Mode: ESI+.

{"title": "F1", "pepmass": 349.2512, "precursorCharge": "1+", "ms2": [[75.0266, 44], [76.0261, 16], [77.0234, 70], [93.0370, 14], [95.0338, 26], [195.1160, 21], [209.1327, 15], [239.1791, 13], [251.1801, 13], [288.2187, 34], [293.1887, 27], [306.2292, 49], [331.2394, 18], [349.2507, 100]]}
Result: Tentative composition C25H33O+. This scan alone may not settle the call. Much of the strong signal is not assigned to this ion. Eluted at 10.5 min.

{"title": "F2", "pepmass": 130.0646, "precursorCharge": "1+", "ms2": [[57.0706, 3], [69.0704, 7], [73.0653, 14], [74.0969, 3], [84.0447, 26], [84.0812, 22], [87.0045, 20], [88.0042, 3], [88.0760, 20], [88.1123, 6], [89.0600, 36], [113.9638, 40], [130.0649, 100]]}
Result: Small ions: 89.0600 C4H9O2+, 73.0653 C4H9O+, 69.0704 C5H9+, 57.0706 C4H9+. Possible markers: 89.0600 (polyethylene glycol unit). Eluted at 10.7 min.

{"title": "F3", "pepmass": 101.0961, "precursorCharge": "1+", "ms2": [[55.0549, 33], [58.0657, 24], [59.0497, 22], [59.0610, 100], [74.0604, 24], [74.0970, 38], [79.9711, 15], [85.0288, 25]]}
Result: Tentative composition C6H13O+. Much of the strong signal is not assigned to this ion. Eluted at 10.6 min.

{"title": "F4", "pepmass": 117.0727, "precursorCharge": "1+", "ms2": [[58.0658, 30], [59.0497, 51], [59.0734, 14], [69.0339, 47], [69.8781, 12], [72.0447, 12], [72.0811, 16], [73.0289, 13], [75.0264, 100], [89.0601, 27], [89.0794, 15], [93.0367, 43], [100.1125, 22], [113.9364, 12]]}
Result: Neutral losses: C3H6 to 75.0264. Eluted at 10.5 min.

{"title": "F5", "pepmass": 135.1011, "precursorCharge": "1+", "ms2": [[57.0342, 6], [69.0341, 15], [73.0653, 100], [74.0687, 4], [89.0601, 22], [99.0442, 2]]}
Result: [M+H]+ of C6H14O3, probably 2-(2-Ethoxyethoxy)ethanol, CCOCCOCCO. Class: Organooxygen compounds. (p = 0.77). Eluted at 10.8 min.
Possible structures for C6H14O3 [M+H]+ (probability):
  0.77 2-(2-Ethoxyethoxy)ethanol, CCOCCOCCO
  0.23 something else
Fragment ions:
  57.0342 C3H5O+ (loss of C3H10O2)
  69.0341 C4H5O+ (loss of C2H10O2)
  73.0653 C4H9O+ (piece *CCOCC)
  89.0601 C4H9O2+ (loss of C2H6O)

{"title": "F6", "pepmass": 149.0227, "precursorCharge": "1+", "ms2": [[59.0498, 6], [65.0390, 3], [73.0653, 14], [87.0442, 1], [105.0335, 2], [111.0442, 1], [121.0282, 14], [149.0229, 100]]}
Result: The ion is C8H5O3+. May be an in-source fragment. Eluted at 10.4 min.

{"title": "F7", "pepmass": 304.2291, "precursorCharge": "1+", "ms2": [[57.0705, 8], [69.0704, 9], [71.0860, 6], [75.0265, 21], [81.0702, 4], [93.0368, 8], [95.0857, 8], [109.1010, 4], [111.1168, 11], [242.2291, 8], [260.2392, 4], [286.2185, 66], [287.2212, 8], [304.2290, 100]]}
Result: Neutral losses: H2O to 286.2185. Small ions: 111.1168 C8H15+, 95.0857 C7H11+, 81.0702 C6H9+, 71.0860 C5H11+, 69.0704 C5H9+, 57.0705 C4H9+. Formula candidates: C16H34NO2S+ 0.44. Eluted at 10.5 min.

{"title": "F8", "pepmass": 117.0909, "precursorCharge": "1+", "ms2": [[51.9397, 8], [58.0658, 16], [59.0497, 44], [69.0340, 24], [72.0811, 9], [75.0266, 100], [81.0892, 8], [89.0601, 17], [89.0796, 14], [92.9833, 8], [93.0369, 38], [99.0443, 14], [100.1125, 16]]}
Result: The ion is C6H13O2+. This scan alone may not settle the call. Much of the strong signal is not assigned to this ion. Eluted at 10.7 min.

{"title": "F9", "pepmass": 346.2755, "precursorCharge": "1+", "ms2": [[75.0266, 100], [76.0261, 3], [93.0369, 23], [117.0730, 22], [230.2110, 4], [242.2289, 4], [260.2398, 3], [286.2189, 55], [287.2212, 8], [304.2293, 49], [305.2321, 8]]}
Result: Neutral losses: C3H6 to 304.2293. Formula candidates: C19H40NO2S+ 0.18. Eluted at 10.5 min.

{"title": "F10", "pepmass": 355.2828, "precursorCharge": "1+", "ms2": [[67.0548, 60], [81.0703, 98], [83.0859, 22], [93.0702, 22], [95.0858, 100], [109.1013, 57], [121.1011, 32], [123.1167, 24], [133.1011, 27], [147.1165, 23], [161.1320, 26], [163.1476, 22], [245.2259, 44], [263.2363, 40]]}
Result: C21H39O4+; most likely C21H38O4 as [M+H]+. No structure assigned. (p = 0.97). Eluted at 10.6 min.
Fragment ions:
  67.0548 C5H7+
  81.0703 C6H9+
  83.0859 C6H11+
  93.0702 C7H9+
  95.0858 C7H11+
  109.1013 C8H13+
  121.1011 C9H13+
  123.1167 C9H15+
  133.1011 C10H13+
  147.1165 C11H15+
  161.1320 C12H17+ (loss of C9H22O4)
  163.1476 C12H19+ (loss of C9H20O4)
  245.2259 C18H29+ (loss of C3H10O4)
  263.2363 C18H31O+ (loss of C3H8O3)

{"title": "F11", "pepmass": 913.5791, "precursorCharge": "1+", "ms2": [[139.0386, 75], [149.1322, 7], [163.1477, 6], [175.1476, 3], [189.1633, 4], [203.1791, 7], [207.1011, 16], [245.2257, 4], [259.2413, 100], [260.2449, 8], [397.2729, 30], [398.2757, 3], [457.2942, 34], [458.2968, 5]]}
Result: C56H81O10+; most likely C28H40O5 as [2M+H]+. No structure assigned. Another ion of the same compound would help confirm this. (p = 0.72). Eluted at 10.8 min.
Fragment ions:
  139.0386 C7H7O3+
  149.1322 C11H17+
  163.1477 C12H19+
  189.1633 C14H21+
  203.1791 C15H23+
  207.1011 C12H15O3+
  245.2257 C18H29+
  259.2413 C19H31+
  397.2729 C26H37O3+
  457.2942 C28H41O5+

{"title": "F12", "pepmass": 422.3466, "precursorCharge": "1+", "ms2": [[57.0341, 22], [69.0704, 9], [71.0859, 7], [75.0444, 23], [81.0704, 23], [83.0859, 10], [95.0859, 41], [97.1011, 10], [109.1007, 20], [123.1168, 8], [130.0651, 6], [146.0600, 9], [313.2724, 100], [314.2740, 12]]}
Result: [M+NH4]+ of C22H44O6; a weak lead is [3-(2,3-dihydroxypropoxy)-2-hydroxypropyl] hexadecanoate, CCCCCCCCCCCCCCCC(=O)OCC(O)COCC(O)CO or something close to it. Class: Glycerolipids. (p = 0.52). Eluted at 10.8 min.
Possible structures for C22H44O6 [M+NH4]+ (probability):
  0.42 [3-(2,3-dihydroxypropoxy)-2-hydroxypropyl] hexadecanoate, CCCCCCCCCCCCCCCC(=O)OCC(O)COCC(O)CO
  0.05 CC(C)CCCCCCCCCCCCC(=O)OCC(O)COCC(O)CO
  0.05 CCCCCCCCCCCCCCCC(=O)OC(CO)COCC(O)CO (in silico)
  0.04 [2-(2,3-dihydroxypropoxy)-3-hydroxypropyl] hexadecanoate, CCCCCCCCCCCCCCCC(=O)OCC(CO)OCC(O)CO
  0.44 something else
Fragment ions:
  57.0341 C3H5O+
  69.0704 C5H9+
  71.0859 C5H11+
  75.0444 C3H7O2+
  81.0704 C6H9+
  83.0859 C6H11+
  95.0859 C7H11+
  97.1011 C7H13+
  109.1007 C8H13+
  123.1168 C9H15+
  313.2724 C19H37O3+ (loss of C3H11NO3)

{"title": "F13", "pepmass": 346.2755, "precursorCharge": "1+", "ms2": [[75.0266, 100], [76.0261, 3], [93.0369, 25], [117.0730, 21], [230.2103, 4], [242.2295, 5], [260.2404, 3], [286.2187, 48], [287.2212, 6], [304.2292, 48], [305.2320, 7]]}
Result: Neutral losses: C3H6 to 304.2292. Formula candidates: C19H40NO2S+ 0.14. Eluted at 10.4 min.

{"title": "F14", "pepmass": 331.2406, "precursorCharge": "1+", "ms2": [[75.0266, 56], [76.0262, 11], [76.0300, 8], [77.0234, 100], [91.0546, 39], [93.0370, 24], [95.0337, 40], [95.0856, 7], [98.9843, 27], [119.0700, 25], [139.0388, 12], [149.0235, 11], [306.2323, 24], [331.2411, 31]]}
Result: Small ions: 119.0700 C5H11O3+, 95.0856 C7H11+, 91.0546 C7H7+, 77.0234 C2H5O3+. Possible markers: 91.0546 (benzyl or tropylium). Eluted at 10.6 min.

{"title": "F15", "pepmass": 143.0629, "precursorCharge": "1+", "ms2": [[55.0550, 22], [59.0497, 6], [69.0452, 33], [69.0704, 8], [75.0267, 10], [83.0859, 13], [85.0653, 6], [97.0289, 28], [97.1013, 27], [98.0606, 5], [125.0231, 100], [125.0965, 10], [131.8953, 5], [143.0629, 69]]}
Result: Tentative composition C6H11N2S+. The call may need more than this one scan. Eluted at 10.3 min.

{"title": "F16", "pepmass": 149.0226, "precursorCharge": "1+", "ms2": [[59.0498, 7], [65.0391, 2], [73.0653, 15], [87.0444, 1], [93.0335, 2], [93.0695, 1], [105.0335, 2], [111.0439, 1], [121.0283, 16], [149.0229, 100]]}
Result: The ion is C8H5O3+. Eluted at 10.7 min.

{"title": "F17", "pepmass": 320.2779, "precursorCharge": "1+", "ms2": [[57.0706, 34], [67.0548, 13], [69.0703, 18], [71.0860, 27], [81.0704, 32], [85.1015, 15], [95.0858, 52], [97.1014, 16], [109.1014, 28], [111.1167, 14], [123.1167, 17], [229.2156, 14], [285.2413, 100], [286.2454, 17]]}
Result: C17H38NO4+; most likely C17H34O4 as [M+NH4]+. No structure assigned. Class: Glycerolipids. (p = 0.99). Eluted at 10.5 min.
Fragment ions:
  57.0706 C4H9+
  67.0548 C5H7+
  69.0703 C5H9+
  71.0860 C5H11+
  81.0704 C6H9+
  85.1015 C6H13+
  95.0858 C7H11+
  97.1014 C7H13+
  109.1014 C8H13+
  111.1167 C8H15+
  123.1167 C9H15+ (loss of C8H23NO4)
  229.2156 C14H29O2+ (loss of C3H9NO2)
  285.2413 C17H33O3+ (loss of H2O + NH3)

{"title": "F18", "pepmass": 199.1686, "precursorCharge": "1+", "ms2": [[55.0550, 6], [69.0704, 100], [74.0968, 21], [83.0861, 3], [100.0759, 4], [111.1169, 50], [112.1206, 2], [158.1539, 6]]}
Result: C12H23O2+; most likely C12H22O2 as [M+H]+. No structure assigned. (p = 0.88). Eluted at 10.4 min.
Fragment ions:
  55.0550 C4H7+ (loss of C8H16O2)
  69.0704 C5H9+ (loss of C7H14O2)
  111.1169 C8H15+ (loss of C4H8O2)

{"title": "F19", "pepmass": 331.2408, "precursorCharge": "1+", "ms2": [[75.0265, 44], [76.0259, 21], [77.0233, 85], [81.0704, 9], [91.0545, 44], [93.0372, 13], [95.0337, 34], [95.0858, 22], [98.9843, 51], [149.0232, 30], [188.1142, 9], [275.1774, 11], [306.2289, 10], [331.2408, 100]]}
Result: Tentative composition C25H31+. Another ion of the same compound would help confirm this. Much of the strong signal is not assigned to this ion. Eluted at 10.3 min.

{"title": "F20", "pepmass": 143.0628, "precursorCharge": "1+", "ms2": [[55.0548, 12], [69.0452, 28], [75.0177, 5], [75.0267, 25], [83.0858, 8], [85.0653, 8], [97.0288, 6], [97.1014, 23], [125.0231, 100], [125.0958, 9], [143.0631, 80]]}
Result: Tentative composition C6H11N2S+. This scan alone may not settle the call. Eluted at 10.7 min.

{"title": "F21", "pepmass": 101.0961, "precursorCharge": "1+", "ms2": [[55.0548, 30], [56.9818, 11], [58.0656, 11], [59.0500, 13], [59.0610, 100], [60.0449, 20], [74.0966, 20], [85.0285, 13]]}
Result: Tentative composition C6H13O+. This scan alone may not settle the call. Much of the strong signal is not assigned to this ion. Eluted at 10.8 min.

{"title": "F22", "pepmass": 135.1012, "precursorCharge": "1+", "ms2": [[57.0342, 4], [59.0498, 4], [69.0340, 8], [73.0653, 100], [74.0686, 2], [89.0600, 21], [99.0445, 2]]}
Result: [M+H]+ of C6H14O3, probably 2-(2-Ethoxyethoxy)ethanol, CCOCCOCCO. Class: Organooxygen compounds. (p = 0.80). Eluted at 10.5 min.
Possible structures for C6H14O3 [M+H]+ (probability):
  0.80 2-(2-Ethoxyethoxy)ethanol, CCOCCOCCO
  0.20 something else
Fragment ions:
  57.0342 C3H5O+ (loss of C3H10O2)
  69.0340 C4H5O+ (loss of C2H10O2)
  73.0653 C4H9O+ (piece *CCOCC)
  89.0600 C4H9O2+ (loss of C2H6O)

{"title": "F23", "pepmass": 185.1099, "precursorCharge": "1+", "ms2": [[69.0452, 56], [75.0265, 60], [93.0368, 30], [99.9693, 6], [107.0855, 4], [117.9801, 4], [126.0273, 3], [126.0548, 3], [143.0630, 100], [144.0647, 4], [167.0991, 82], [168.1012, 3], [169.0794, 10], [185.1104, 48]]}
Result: Neutral losses: H2O to 167.0991, C3H6 to 143.0630. Small ions: 69.0452 C3H5N2+. Eluted at 10.5 min.

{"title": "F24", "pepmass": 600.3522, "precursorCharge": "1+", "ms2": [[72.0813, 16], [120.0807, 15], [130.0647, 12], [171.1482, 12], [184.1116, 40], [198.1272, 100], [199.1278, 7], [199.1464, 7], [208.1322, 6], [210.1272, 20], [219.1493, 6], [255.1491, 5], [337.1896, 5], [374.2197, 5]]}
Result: Small ions: 130.0647 C9H8N+, 120.0807 C8H10N+, 72.0813 C4H10N+. Eluted at 10.3 min.

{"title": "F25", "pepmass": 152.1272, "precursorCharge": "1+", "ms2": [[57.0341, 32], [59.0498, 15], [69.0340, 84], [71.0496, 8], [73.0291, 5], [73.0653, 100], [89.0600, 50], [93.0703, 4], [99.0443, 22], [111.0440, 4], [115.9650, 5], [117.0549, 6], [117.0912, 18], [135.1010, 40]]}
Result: [M+NH4]+ of C6H14O3, probably 2-(2-Ethoxyethoxy)ethanol, CCOCCOCCO. Class: Organooxygen compounds. (p = 0.77). Eluted at 10.7 min.
Possible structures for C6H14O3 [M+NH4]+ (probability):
  0.77 2-(2-Ethoxyethoxy)ethanol, CCOCCOCCO
  0.23 something else
Fragment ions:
  57.0341 C3H5O+ (loss of C3H13NO2)
  59.0498 C3H7O+ (loss of C3H11NO2)
  69.0340 C4H5O+ (loss of C2H13NO2)
  71.0496 C4H7O+ (loss of C2H11NO2)
  73.0291 C3H5O2+ (loss of C3H13NO)
  73.0653 C4H9O+ (piece *CCOCC)
  89.0600 C4H9O2+ (loss of C2H9NO)
  117.0912 C6H13O2+ (loss of H2O + NH3)
  135.1010 C6H15O3+ (loss of NH3)

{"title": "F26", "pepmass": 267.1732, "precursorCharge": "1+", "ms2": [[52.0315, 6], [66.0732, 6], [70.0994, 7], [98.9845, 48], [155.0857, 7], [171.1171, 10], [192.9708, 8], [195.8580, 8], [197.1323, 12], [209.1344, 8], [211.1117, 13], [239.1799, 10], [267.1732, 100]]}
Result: The ion is C19H23O+. This scan alone may not settle the call. Eluted at 10.4 min.

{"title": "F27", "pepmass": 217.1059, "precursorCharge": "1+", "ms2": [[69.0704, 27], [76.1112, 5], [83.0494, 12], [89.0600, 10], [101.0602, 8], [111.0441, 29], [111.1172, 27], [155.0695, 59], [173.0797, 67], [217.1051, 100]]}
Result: [M+H]+ of C10H16O5; best candidate, uncertain: Lactone G (AA-DEG), O=C1CCCCC(=O)OCCOCCO1. (p = 0.67). Eluted at 10.4 min.
Possible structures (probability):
  0.67 Lactone G (AA-DEG), O=C1CCCCC(=O)OCCOCCO1 as [M+H]+
  0.07 bis(2-hydroxyethyl) hexanedioate, O=C(CCCCC(=O)OCCO)OCCO as [M+H-H2O]+
  0.06 6-[2-(2-hydroxyethoxy)ethoxy]-6-oxohexanoic acid, O=C(O)CCCCC(=O)OCCOCCO as [M+H-H2O]+
  0.20 something else
Fragment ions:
  69.0704 C5H9+ (loss of C5H8O5)
  83.0494 C5H7O+ (loss of C5H10O4)
  89.0600 C4H9O2+ (loss of C6H8O3)
  101.0602 C5H9O2+ (loss of C5H8O3)
  111.0441 C6H7O2+ (loss of C4H10O3)
  111.1172 C8H15+ (loss of C2H2O5)
  155.0695 C8H11O3+ (loss of C2H6O2)
  173.0797 C8H13O4+ (loss of C2H4O)
  217.1051 C10H17O5+ precursor

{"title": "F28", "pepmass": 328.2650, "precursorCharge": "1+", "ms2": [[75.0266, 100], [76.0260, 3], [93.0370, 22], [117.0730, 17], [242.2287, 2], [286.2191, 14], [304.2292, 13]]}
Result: Neutral losses: C3H6 to 286.2191. Formula candidates: C19H38NOS+ 0.29. Eluted at 10.6 min.

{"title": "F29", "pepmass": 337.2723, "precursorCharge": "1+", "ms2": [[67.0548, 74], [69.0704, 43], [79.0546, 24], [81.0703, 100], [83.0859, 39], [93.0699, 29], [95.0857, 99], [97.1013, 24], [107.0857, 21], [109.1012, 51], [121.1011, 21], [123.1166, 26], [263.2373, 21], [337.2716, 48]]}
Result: Tentatively the lipid MG 18:2 (C21H38O4, [M+H-H2O]+). (p = 0.63). Eluted at 10.8 min.
Fragment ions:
  67.0548 C5H7+
  69.0704 C5H9+
  79.0546 C6H7+
  81.0703 C6H9+
  83.0859 C6H11+
  93.0699 C7H9+
  95.0857 C7H11+
  97.1013 C7H13+
  107.0857 C8H11+
  109.1012 C8H13+
  121.1011 C9H13+
  123.1166 C9H15+
  263.2373 C18H31O+ (loss of C3H6O2)
  337.2716 C21H37O3+ precursor

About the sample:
The study covers: Bacteria, Fungi
Instrument: Q Exactive Plus
Setting: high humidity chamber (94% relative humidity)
Material: building material coupon swab
Dataset: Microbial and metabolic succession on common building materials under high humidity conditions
Keywords: metabolomics, built environment
